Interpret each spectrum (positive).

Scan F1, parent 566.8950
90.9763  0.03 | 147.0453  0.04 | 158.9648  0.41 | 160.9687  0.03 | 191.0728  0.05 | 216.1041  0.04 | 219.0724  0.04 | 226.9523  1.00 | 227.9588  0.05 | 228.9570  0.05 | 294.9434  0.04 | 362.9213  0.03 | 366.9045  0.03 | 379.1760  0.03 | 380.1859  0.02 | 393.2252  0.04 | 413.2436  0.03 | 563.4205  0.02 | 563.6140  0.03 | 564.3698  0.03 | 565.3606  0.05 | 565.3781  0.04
Reads as inorganic or metal-containing ion. Confidence 0.80. Retention 2344 s.

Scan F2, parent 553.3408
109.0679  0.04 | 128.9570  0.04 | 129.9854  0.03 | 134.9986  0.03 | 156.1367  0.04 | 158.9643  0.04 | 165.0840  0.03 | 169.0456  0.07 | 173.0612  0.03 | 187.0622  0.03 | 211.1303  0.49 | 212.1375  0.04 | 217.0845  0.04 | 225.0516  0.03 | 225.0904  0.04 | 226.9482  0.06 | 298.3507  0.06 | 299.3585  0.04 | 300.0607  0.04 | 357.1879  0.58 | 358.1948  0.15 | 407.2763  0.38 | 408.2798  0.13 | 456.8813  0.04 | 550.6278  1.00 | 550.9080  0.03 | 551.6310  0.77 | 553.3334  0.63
Ion C28H50NaO9+, likely [M+Na]+ of C28H50O9; structure open. Retention 2350 s.

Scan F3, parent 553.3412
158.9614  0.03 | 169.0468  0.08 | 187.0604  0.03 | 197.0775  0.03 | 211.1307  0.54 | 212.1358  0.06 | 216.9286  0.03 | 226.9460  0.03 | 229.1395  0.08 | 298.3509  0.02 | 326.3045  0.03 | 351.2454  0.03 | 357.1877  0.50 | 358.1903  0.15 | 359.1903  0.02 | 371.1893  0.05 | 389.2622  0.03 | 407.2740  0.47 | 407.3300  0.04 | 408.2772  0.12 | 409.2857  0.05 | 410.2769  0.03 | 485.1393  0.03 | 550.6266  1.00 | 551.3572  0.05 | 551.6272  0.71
Ion C28H50NaO9+, likely [M+Na]+ of C28H50O9; structure open. Retention 2349 s.

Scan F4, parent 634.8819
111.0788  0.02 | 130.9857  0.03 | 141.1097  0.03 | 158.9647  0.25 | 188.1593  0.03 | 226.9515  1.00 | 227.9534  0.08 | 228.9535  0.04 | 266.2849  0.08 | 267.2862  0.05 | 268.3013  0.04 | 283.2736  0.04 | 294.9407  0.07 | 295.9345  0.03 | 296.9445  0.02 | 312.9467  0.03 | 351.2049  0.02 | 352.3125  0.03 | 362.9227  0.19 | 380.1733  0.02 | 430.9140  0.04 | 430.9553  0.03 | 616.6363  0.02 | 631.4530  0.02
Reads as inorganic or metal-containing ion. Confidence 0.80. Retention 2338 s.

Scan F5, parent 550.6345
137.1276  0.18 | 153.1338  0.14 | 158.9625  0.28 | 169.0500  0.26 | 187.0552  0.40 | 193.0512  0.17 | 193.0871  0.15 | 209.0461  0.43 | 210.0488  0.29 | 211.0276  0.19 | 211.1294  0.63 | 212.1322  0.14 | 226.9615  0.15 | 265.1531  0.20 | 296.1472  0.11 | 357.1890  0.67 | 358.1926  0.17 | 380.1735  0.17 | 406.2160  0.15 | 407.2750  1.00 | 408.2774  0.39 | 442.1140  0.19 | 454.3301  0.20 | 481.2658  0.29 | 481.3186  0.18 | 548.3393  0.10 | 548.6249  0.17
Tentative composition C38H80N+. This scan alone may not settle the call. Retention 2339 s.

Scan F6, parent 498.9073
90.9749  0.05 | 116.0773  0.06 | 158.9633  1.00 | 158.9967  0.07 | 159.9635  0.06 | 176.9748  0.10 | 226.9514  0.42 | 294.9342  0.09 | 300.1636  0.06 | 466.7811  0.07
Reads as inorganic or metal-containing ion. Confidence 0.80. Retention 2347 s.

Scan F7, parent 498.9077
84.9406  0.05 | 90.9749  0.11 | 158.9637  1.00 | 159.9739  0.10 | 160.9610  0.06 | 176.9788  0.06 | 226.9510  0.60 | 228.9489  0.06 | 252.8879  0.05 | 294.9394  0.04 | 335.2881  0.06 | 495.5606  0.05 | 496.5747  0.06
Reads as inorganic or metal-containing ion. Confidence 0.80. Retention 2352 s.

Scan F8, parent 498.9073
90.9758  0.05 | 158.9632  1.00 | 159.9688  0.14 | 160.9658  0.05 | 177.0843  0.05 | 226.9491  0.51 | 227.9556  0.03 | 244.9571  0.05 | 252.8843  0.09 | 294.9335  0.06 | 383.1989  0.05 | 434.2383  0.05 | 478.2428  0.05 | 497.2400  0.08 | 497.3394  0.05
Reads as inorganic or metal-containing ion. Confidence 0.80. Retention 2349 s.

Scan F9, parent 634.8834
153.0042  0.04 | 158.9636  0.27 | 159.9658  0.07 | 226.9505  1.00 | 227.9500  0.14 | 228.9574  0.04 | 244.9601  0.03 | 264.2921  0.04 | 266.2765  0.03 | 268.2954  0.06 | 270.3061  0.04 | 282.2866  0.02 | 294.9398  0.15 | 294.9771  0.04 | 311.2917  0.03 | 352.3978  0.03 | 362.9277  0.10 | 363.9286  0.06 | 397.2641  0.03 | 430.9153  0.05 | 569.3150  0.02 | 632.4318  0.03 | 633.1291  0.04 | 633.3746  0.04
Reads as inorganic or metal-containing ion. Confidence 0.80. Retention 2350 s.

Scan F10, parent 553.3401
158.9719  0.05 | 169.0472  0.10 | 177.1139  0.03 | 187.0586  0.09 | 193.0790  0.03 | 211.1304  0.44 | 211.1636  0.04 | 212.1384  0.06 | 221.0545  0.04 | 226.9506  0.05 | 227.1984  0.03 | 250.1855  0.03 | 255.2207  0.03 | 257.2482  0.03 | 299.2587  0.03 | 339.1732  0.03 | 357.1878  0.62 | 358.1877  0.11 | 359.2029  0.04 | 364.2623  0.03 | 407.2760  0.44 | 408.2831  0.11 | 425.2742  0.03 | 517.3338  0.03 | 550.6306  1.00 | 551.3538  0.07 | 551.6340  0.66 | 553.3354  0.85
Ion C28H50NaO9+, likely [M+Na]+ of C28H50O9; structure open. Retention 2343 s.

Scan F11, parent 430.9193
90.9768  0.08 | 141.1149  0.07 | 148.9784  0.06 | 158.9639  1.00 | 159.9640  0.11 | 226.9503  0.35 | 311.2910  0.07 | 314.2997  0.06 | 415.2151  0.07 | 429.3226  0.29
Reads as inorganic or metal-containing ion. Confidence 0.80. Retention 2340 s.

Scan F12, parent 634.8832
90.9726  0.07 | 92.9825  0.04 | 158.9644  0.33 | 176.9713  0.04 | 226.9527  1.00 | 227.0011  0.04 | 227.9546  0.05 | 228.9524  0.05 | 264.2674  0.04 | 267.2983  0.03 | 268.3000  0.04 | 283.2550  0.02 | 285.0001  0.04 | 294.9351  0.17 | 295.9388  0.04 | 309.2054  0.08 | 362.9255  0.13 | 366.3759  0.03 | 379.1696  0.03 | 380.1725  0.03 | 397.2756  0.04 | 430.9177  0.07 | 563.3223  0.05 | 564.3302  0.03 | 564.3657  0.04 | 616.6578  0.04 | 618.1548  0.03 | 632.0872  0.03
Reads as inorganic or metal-containing ion. Confidence 0.80. Retention 2341 s.

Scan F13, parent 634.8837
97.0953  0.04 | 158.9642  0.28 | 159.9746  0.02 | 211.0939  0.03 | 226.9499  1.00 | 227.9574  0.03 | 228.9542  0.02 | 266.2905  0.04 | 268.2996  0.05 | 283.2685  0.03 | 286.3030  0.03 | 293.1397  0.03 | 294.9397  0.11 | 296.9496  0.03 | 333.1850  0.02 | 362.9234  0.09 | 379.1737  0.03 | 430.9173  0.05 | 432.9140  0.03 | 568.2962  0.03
Reads as inorganic or metal-containing ion. Confidence 0.80. Retention 2348 s.

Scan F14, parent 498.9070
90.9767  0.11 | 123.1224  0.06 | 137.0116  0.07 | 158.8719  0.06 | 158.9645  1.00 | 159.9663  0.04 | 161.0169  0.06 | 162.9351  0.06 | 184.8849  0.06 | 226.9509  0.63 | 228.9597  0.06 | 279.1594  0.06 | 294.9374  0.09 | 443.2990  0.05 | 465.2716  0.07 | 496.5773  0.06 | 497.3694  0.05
Reads as inorganic or metal-containing ion. Confidence 0.80. Retention 2340 s.

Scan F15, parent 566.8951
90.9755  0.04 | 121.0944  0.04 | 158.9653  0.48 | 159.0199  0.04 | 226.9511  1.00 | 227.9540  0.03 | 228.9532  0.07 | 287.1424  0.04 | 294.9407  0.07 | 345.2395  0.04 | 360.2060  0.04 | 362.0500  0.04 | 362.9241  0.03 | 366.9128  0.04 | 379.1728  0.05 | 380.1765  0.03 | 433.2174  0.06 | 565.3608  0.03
Reads as inorganic or metal-containing ion. Confidence 0.80. Retention 2341 s.

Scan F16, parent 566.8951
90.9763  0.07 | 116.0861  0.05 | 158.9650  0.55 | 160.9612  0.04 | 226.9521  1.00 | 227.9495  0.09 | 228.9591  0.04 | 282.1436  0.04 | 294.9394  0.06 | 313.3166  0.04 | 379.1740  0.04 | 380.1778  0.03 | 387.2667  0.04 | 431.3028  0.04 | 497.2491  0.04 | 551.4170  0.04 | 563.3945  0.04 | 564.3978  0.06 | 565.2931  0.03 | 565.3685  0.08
Reads as inorganic or metal-containing ion. Confidence 0.80. Retention 2342 s.

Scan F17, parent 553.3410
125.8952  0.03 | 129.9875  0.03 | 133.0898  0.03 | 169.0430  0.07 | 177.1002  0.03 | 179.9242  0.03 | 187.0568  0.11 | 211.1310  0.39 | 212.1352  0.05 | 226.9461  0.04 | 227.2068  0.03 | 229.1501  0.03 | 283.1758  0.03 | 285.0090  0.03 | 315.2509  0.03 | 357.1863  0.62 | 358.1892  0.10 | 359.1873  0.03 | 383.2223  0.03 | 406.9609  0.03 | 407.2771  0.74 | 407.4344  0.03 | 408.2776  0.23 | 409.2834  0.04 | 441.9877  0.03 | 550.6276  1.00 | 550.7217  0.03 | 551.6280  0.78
Ion C28H50NaO9+, likely [M+Na]+ of C28H50O9; structure open. Retention 2345 s.

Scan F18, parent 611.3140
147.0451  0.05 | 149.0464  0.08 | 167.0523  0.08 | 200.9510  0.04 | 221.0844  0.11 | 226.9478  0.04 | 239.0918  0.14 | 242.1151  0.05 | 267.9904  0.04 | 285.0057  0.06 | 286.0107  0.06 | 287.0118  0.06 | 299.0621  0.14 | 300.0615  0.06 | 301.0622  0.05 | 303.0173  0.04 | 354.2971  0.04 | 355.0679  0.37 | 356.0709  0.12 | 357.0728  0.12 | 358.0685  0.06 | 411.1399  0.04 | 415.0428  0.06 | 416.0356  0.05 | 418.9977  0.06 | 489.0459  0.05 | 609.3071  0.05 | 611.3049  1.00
Reads as siloxane background ion. This scan alone may not settle the call. Confidence 0.93. Retention 2338 s.

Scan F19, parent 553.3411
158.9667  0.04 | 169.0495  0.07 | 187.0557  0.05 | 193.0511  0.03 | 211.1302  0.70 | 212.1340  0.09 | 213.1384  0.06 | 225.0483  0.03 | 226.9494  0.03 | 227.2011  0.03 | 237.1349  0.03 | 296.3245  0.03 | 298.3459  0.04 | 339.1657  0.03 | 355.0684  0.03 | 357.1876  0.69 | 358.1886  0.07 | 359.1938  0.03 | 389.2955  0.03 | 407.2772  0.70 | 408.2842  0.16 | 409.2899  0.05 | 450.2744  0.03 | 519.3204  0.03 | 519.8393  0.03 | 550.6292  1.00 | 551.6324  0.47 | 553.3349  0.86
Ion C28H50NaO9+, likely [M+Na]+ of C28H50O9; structure open. Likely class: Fatty Acyls. Confidence 0.98. Retention 2346 s.
Annotated peaks: 169.0495 = C8H9O4+; 211.1302 = C10H20NaO3+; 407.2772 = C22H40NaO5+; 553.3349 = C28H50NaO9+ precursor
Candidates for C28H50O9 [M+Na]+, with the chance of each: CCCCC=CCCCC(CC(=O)OC(CCCCCCC)CC(=O)O)OC1OC(C)C(O)C(O)C1O (19%); CCCCCCCC=CC(CC(=O)O)OC(=O)CC(CCCCCCC)OC1OC(C)C(O)C(O)C1O (in silico) (16%); none of these (65%)

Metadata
Species: Pseudomonas aeruginosa
MS platform: maXis
Preparation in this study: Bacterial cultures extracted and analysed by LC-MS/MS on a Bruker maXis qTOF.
This injection: strain: PAO1 phzF2 transposon mutant; genotype: phzF2 transposon insertion mutant; treatment: phenazine-1-carboxylic acid
Data set: Paeruginosa PAO1 - PhzF2 metabolomics
